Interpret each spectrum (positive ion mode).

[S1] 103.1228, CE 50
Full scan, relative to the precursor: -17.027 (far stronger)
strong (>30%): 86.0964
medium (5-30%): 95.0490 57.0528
[M+H]+ of C5H14N2, probably Cadaverine, NCCCCCN. (p = 0.81). It comes off at 1139 s.
Chance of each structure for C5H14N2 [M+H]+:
Cadaverine, NCCCCCN: 81%
not listed: 19%
Peaks:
86.0964 = C5H12N+ (NH3 lost)

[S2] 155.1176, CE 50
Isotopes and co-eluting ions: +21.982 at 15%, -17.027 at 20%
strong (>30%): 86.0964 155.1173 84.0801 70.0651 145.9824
C8H15N2O+; most likely C8H14N2O as [M+H]+. No structure assigned. (p = 0.80). It comes off at 1140 s.
Chance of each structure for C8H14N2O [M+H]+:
2-ethyl-3,5-dimethyl-2,3-dihydro-1H-pyrazin-6-one, CCC1NC(=O)C(C)=NC1C: 10%
2,4-dimethyl-4-propan-2-yl-1H-imidazol-5-one, CC1=NC(C)(C(C)C)C(=O)N1: 3%
not listed: 87%
Peaks:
155.1173 = C8H15N2O+ (precursor)
86.0964 = C5H12N+ (C3H3NO lost)
84.0801 = C5H10N+ (C3H5NO lost)
70.0651 = C4H8N+ (C4H7NO lost)

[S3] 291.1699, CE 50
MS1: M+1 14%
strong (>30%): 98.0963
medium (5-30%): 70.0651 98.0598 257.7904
[M+H]+ of C16H22N2O3; a weak lead is ethyl piperidinoacetylaminobenzoate, CCOC(=O)c1ccc(NC(=O)CN2CCCCC2)cc1 or something close to it. Class: Benzene and substituted derivatives. (p = 0.52). It comes off at 1140 s.
Chance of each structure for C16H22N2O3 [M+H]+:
ethyl piperidinoacetylaminobenzoate, CCOC(=O)c1ccc(NC(=O)CN2CCCCC2)cc1: 42%
CN1CCCCC1C(=O)NC(Cc1ccccc1)C(=O)O: 5%
not listed: 53%
Peaks:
98.0963 = C6H12N+
98.0598 = C5H8NO+
70.0651 = C4H8N+

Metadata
Organism or sample type: Escherichia coli
MS platform: Thermo Orbitrap Exploris 240
Material: culture supernatant
Dose: 4x MIC
Time: 2 h
Strain: clinical isolate
Data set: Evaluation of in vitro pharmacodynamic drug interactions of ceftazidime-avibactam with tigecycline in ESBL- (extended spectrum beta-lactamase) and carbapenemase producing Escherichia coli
